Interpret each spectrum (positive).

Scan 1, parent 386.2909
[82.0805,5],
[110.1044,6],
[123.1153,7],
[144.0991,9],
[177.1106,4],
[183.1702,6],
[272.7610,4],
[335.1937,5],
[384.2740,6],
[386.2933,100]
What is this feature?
Best ion formula, uncertain: C21H40NO5+. Retention 4.8 min.

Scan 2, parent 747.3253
[240.1326,5] "C11H18N3O3+",
[299.1076,10],
[299.1408,100],
[300.1414,21],
[398.9295,5],
[461.1938,45],
[585.2705,18] "C33H37N4O6+",
[589.9232,6],
[664.0513,6],
[747.3151,6] "C39H47N4O11+ (precursor)"
Annotation?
Best ion formula, uncertain: C39H47N4O11+. Class: Tetrapyrroles and derivatives. Retention 4.8 min.
Structure candidates for C39H46N4O11 [M+H]+, most likely first: C=CC1=C(C)C(=Cc2[nH]c(Cc3[nH]c(C=C4NC(=O)C(C)=C4C=C)c(C)c3CCC(=O)OCC3OC(O)C(O)C(O)C3O)c(CCC(=O)O)c2C)NC1=O: 38% | C=CC1=C(C)C(=Cc2[nH]c(Cc3[nH]c(C=C4NC(=O)C(C)=C4C=C)c(C)c3CCC(=O)O)c(CCC(=O)OC3OC(CO)C(O)C(O)C3O)c2C)NC1=O: 9% | not listed: 53%

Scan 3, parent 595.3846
[141.0194,23] "C6H5O4+",
[161.1342,16],
[189.1626,19] "C14H21+",
[365.3204,37] "C27H41+",
[366.3225,16],
[383.3297,100] "C27H43O+",
[384.3320,14],
[401.3440,26] "C27H45O2+",
[559.3607,24] "C33H51O7+ loss of 2 H2O",
[560.3656,16]
Which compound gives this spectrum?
C33H55O9+; most likely C33H54O9 as [M+H]+. No structure assigned. Class: Steroids and steroid derivatives. Retention 4.8 min.

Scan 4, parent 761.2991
[297.1220,9] "C17H17N2O3+",
[299.1391,100] "C17H19N2O3+",
[300.1380,16],
[301.1373,9],
[475.1677,63],
[476.1765,20] "C20H30NO12+",
[583.2568,10],
[584.2617,8],
[759.2858,8],
[761.3031,7] "C39H45N4O12+ (precursor)"
Best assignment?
C39H45N4O12+; most likely C39H44N4O12 as [M+H]+. No structure assigned. This scan alone may not settle the call. Retention 4.9 min.
Structure candidates for C39H44N4O12 [M+H]+, most likely first: Bilirubin glucuronide, C=CC1=C(C)C(=Cc2[nH]c(Cc3[nH]c(C=C4NC(=O)C(C)=C4C=C)c(C)c3CCC(=O)O)c(CCC(=O)OC3OC(C(=O)O)C(O)C(O)C3O)c2C)NC1=O: 16% | mono(glucosyluronic acid)bilirubin, C=CC1=C(C)C(=Cc2[nH]c(Cc3[nH]c(C=C4NC(=O)C(C)=C4C=C)c(C)c3CCC(=O)OC3OC(C(=O)O)C(O)C(O)C3O)c(CCC(=O)O)c2C)NC1=O: 10% | C=CC1=C(C)C(=Cc2[nH]c(Cc3[nH]c(C=C4NC(=O)C(C)=C4C=C)c(C)c3CCC(=O)O)c(CCC(=O)OC3C(O)OC(C(=O)O)C(O)C3O)c2C)NC1=O: 5% | C=CC1=C(C)C(=CC2=NC(Cc3[nH]c(C=C4NC(=O)C(C)=C4C=C)c(C)c3CCC(=O)OC3OC(C(=O)O)C(O)C(O)C3O)C(CCC(=O)O)=C2C)NC1=O: 3% | C=CC1=C(C)C(=Cc2[nH]c(Cc3[nH]c(C=C4NC(=O)C(C)=C4C=C)c(C)c3CCC(=O)OC3C(O)C(O)OC(C(=O)O)C3O)c(CCC(=O)O)c2C)NC1=O: 3% | not listed: 63%

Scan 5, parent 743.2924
[241.1335,30] "C15H17N2O+",
[269.1362,11] "C9H21N2O7+",
[271.1432,10] "C16H19N2O2+",
[287.1371,11],
[299.1366,100],
[300.1425,9],
[311.9393,10],
[457.1579,70],
[458.1585,20],
[743.2860,52] "C39H43N4O11+ (precursor)"
Which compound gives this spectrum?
Best ion formula, uncertain: C39H43N4O11+. This scan alone may not settle the call. Retention 4.9 min.

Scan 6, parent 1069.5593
[145.0489,41] "C6H9O4+",
[405.3525,26] "C30H45+",
[423.3625,100] "C30H47O+",
[424.3664,35],
[567.4046,60],
[568.4097,21],
[743.4402,25],
[761.4568,26] "C35H69O17+",
[923.5005,21] "C48H75O17+",
[1069.5603,31] "C54H85O21+ (precursor)"
Which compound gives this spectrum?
[M+H]+ of C54H84O21; a weak lead is Soyasaponin bg, CC1=C(O)C(=O)CC(OC2CC(C)(C)CC3C4=CCC5C6(C)CCC(OC7OC(C(=O)O)C(O)C(O)C7OC7OC(CO)C(O)C(O)C7OC7OC(C)C(O)C(O)C7O)C(C)(CO)C6CCC5(C)C4(C)CCC23C)O1 or something close to it. Retention 4.9 min.
Structure candidates for C54H84O21 [M+H]+, most likely first: Soyasaponin bg, CC1=C(O)C(=O)CC(OC2CC(C)(C)CC3C4=CCC5C6(C)CCC(OC7OC(C(=O)O)C(O)C(O)C7OC7OC(CO)C(O)C(O)C7OC7OC(C)C(O)C(O)C7O)C(C)(CO)C6CCC5(C)C4(C)CCC23C)O1: 61% | not listed: 39%

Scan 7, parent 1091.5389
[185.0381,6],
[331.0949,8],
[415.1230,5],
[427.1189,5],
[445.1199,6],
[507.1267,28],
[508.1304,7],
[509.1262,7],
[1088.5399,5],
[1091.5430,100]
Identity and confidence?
[M+Na]+ of C54H84O21; probably Soyasaponin bg, CC1=C(O)C(=O)CC(OC2CC(C)(C)CC3C4=CCC5C6(C)CCC(OC7OC(C(=O)O)C(O)C(O)C7OC7OC(CO)C(O)C(O)C7OC7OC(C)C(O)C(O)C7O)C(C)(CO)C6CCC5(C)C4(C)CCC23C)O1 or a near isomer. Class: Prenol lipids. Retention 4.9 min.
Structure candidates for C54H84O21 [M+Na]+, most likely first: Soyasaponin bg, CC1=C(O)C(=O)CC(OC2CC(C)(C)CC3C4=CCC5C6(C)CCC(OC7OC(C(=O)O)C(O)C(O)C7OC7OC(CO)C(O)C(O)C7OC7OC(C)C(O)C(O)C7O)C(C)(CO)C6CCC5(C)C4(C)CCC23C)O1: 82% | not listed: 18%

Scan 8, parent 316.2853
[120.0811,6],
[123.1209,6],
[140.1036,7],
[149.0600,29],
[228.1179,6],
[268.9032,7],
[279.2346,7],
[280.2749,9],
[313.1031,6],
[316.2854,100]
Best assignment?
Best ion formula, uncertain: C18H38NO3+. Retention 5.0 min.

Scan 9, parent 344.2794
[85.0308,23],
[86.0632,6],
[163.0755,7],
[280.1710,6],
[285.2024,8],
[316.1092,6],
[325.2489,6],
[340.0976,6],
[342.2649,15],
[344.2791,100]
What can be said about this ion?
The ion is C19H38NO4+. This scan alone may not settle the call. Retention 5.0 min.

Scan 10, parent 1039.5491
[127.0392,22] "C6H7O3+",
[145.0489,54] "C6H9O4+",
[423.3632,100] "C30H47O+",
[424.3653,69],
[567.4046,60],
[568.4099,25],
[599.3943,23] "C36H55O7+",
[725.4202,21] "C31H65O18+",
[743.4388,26],
[761.4490,26]
Annotation?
[M+H]+ of C53H82O20; probably 3-Rha(1-2)Ara(1-2)GluA-22-DDMP Soyasaponenol B (NMR), CC1=C(O)C(=O)CC(OC2CC(C)(C)CC3C4=CCC5C6(C)CCC(OC7OC(C(=O)O)C(O)C(O)C7OC7OCC(O)C(O)C7OC7OC(C)C(O)C(O)C7O)C(C)(CO)C6CCC5(C)C4(C)CCC23C)O1 or a near isomer. Class: Organooxygen compounds. Retention 5.0 min.
Structure candidates for C53H82O20 [M+H]+, most likely first: 3-Rha(1-2)Ara(1-2)GluA-22-DDMP Soyasaponenol B (NMR), CC1=C(O)C(=O)CC(OC2CC(C)(C)CC3C4=CCC5C6(C)CCC(OC7OC(C(=O)O)C(O)C(O)C7OC7OCC(O)C(O)C7OC7OC(C)C(O)C(O)C7O)C(C)(CO)C6CCC5(C)C4(C)CCC23C)O1: 79% | not listed: 21%

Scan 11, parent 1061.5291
[127.0363,16] "C4H8NaO3+",
[145.0448,15],
[147.0682,12],
[229.1905,9],
[301.0912,30],
[477.0854,14],
[477.1236,33],
[918.5854,11],
[988.6995,10],
[1061.5272,100] "C53H82NaO20+ (precursor)"
Best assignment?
Best ion formula, uncertain: C53H82NaO20+. Retention 5.0 min.
Structure candidates for C53H82O20 [M+Na]+, most likely first: 3-Rha(1-2)Ara(1-2)GluA-22-DDMP Soyasaponenol B (NMR), CC1=C(O)C(=O)CC(OC2CC(C)(C)CC3C4=CCC5C6(C)CCC(OC7OC(C(=O)O)C(O)C(O)C7OC7OCC(O)C(O)C7OC7OC(C)C(O)C(O)C7O)C(C)(CO)C6CCC5(C)C4(C)CCC23C)O1: 18% | Cc1c(CCC(C)COC2OC(CO)C(O)C(O)C2O)ccc2c1C1(C)CCC3C(CC=C4CC(OC5OC(CO)C(OC6OC(C)C(O)C(O)C6O)C(O)C5OC5OC(C)C(O)C(O)C5O)CCC43C)C1C2: 4% | not listed: 78%

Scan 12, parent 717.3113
[203.1141,7] "C7H15N4O3+",
[238.1226,9] "C16H16NO+",
[299.1384,100] "C17H19N2O3+",
[300.1391,23],
[348.0869,8] "C20H14NO5+",
[431.1822,44],
[437.1875,10],
[473.7427,7],
[507.3722,9],
[547.0947,8]
Best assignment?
Best ion formula, uncertain: C38H45N4O10+. This scan alone may not settle the call. Retention 5.1 min.
Structure candidates for C38H44N4O10 [M+H]+, most likely first: C=CC1=C(C)C(=Cc2[nH]c(Cc3[nH]c(C=C4NC(=O)C(C)=C4C=C)c(C)c3CCC(=O)O)c(CCC(=O)OC3OCC(O)C(O)C3O)c2C)NC1=O: 25% | not listed: 75%

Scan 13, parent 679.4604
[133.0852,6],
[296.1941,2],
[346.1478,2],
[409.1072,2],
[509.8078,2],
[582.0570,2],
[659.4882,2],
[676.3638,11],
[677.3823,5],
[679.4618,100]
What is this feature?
Best ion formula, uncertain: C33H68NaO12+. This ion alone may not settle the call. Retention 5.2 min.

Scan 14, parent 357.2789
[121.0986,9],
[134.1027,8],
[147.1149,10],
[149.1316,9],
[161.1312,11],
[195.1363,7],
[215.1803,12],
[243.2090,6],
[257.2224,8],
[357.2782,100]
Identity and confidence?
The ion is C24H37O2+. Retention 5.2 min.

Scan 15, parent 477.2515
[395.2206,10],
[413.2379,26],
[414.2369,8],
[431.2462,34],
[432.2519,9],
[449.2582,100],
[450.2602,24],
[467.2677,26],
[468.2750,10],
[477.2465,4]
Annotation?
Precursor loses CO to 449.2582, CH2O2 to 431.2462, CH2O2 + H2O to 413.2379. Candidate ion formulas, none certain: C25H38N2O5P+, score 0.33. Retention 5.2 min.

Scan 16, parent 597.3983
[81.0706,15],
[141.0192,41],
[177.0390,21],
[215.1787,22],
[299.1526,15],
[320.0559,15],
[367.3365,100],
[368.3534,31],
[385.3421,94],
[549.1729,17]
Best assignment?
Best ion formula, uncertain: C33H57O9+. Much of the strong signal is not assigned to this ion. Retention 5.3 min.

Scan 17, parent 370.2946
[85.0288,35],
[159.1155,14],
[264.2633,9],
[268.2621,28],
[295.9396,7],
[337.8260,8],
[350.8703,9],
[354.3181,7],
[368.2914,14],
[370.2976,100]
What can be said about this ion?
Best ion formula, uncertain: C21H40NO4+. Retention 5.3 min.

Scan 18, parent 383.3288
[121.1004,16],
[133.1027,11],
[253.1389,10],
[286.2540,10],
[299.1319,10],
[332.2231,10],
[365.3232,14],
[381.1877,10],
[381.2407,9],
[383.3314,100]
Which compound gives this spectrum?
Best ion formula, uncertain: C27H43O+. This scan alone may not settle the call. Retention 5.3 min.

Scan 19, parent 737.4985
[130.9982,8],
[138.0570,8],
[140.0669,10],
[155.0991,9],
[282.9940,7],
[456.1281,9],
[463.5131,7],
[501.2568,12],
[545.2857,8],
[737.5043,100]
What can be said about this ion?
Best ion formula, uncertain: C36H74NaO13+. This ion alone may not settle the call. Retention 5.4 min.

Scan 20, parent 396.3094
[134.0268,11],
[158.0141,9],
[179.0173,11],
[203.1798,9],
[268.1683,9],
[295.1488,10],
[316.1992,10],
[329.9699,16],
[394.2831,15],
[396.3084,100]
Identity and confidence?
Best ion formula, uncertain: C23H42NO4+. This scan alone may not settle the call. Retention 5.4 min.

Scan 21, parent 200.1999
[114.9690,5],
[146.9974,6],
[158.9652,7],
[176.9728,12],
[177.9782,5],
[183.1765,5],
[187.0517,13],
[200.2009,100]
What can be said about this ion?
Best ion formula, uncertain: C12H26NO+. This scan alone may not settle the call. Retention 5.5 min.

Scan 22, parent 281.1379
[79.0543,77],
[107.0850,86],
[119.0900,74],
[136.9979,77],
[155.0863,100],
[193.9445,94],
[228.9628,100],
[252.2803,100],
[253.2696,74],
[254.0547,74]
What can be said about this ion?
The ion is C15H21O5+. This scan alone may not settle the call. Much of the strong signal is not assigned to this ion. Retention 5.6 min.

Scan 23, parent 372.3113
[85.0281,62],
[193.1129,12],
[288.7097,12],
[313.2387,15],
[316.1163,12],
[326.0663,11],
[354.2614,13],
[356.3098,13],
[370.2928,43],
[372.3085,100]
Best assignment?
Best ion formula, uncertain: C21H42NO4+. Retention 5.6 min.

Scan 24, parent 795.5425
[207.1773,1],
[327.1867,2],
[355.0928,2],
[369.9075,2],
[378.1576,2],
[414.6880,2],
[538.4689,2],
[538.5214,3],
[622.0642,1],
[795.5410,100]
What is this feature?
Best ion formula, uncertain: C39H80NaO14+. This ion alone may not settle the call. Retention 5.7 min.

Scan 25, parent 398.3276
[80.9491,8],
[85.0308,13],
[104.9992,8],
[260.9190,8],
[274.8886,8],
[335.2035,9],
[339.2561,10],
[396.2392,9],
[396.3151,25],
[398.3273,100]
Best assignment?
Best ion formula, uncertain: C23H44NO4+. Retention 5.8 min.

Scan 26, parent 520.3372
[104.0682,6],
[104.1048,17],
[184.0733,76] "C5H15NO4P+",
[185.0765,8],
[336.9182,6],
[339.2913,6] "C21H39O3+",
[427.7871,6],
[517.3218,6],
[518.3638,6],
[520.3381,100] "C26H51NO7P+ (precursor)"
What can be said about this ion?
Tentatively the lipid LPC 18:2 (C26H50NO7P, [M+H]+). Retention 5.9 min.

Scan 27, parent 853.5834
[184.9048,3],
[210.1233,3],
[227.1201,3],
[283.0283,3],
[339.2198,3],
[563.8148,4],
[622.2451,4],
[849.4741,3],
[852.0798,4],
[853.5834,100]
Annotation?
Best ion formula, uncertain: C42H86NaO15+. This ion alone may not settle the call. Retention 5.9 min.

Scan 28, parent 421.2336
[120.9666,1],
[136.9354,2],
[146.9527,1],
[146.9782,2],
[175.0324,1],
[221.0570,2],
[222.0541,1],
[239.1568,1],
[321.1445,16] "C12H27NaO6P+",
[421.2339,100] "C18H39NaO7P+ (precursor)"
What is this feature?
[M+Na]+ of C18H39O7P; best candidate, uncertain: Tri(butoxyethyl)phosphate, CCCCOCCOP(=O)(OCCOCCCC)OCCOCCCC. Class: Organic phosphoric acids and derivatives. Retention 5.9 min.
Structure candidates for C18H39O7P [M+Na]+, most likely first: Tri(butoxyethyl)phosphate, CCCCOCCOP(=O)(OCCOCCCC)OCCOCCCC: 62% | not listed: 38%

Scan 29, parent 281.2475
[81.0692,24] "C6H9+",
[83.0855,64] "C6H11+",
[95.0851,24] "C7H11+",
[97.1016,80] "C7H13+",
[109.1005,29] "C8H13+",
[111.1174,54] "C8H15+",
[125.1319,26] "C9H17+",
[175.1489,25],
[245.2258,63] "C18H29+ loss of 2 H2O",
[263.2376,100] "C18H31O+ loss of H2O"
Identity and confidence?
C18H33O2+; most likely C18H32O2 as [M+H]+. No structure assigned. Class: Fatty Acyls. Retention 6.0 min.

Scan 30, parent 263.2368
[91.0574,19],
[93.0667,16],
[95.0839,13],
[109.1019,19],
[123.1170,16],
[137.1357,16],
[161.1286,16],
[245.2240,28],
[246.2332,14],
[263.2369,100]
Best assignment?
The ion is C18H31O+. Retention 6.0 min.

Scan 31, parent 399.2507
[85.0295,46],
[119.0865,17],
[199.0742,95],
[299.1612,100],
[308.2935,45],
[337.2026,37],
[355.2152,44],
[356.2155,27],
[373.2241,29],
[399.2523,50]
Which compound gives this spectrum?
Best ion formula, uncertain: C23H36NaO4+. Retention 6.0 min.

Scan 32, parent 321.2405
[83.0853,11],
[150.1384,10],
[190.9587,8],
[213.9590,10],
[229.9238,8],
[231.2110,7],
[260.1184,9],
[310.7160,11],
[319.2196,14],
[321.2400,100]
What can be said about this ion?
Best ion formula, uncertain: C20H33O3+. This scan alone may not settle the call. Retention 6.0 min.

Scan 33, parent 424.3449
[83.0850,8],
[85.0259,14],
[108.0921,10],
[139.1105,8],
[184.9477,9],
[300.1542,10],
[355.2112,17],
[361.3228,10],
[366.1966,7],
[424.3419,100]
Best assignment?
Best ion formula, uncertain: C25H46NO4+. This scan alone may not settle the call. Retention 6.0 min.

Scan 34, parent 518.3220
[104.1070,38] "C5H14NO+",
[146.9811,6] "C2H5NaO4P+",
[184.0695,8],
[396.0082,5],
[459.2476,34] "C21H41NaO7P+ loss of C3H9N",
[460.2572,8],
[515.2618,8],
[515.3214,31],
[516.3188,25],
[518.3226,100] "C24H50NNaO7P+ (precursor)"
Best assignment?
Likely the lipid LPC 16:0 (C24H50NO7P, [M+Na]+). Retention 6.1 min.

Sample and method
Species: Homo sapiens
Acquired on: impact
Time: day 0
Clinical group: healthy
Extract: ethanol-water (9:1)
Material: feces
Method: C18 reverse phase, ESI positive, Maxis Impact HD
Data set: Malawi Legume Study
Accession: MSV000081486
